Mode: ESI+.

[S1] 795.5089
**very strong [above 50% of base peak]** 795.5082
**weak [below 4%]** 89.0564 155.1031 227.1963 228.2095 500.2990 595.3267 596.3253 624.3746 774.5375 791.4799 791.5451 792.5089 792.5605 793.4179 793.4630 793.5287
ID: Ion formula probably C38H76NaO15+. Another ion of the same compound would help confirm this. Elutes at 364 s.

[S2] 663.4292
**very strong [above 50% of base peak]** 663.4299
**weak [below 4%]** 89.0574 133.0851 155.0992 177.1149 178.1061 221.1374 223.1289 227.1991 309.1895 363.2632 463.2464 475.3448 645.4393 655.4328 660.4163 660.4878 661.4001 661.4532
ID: Composition C32H64NaO12+; not identified further. Another ion of the same compound would help confirm this. Elutes at 365 s.

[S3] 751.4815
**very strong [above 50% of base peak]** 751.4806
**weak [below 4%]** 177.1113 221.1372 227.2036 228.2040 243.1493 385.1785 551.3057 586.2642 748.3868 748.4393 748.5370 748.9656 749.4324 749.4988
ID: Ion formula probably C36H72NaO14+. This scan alone may not settle the call. Elutes at 365 s.
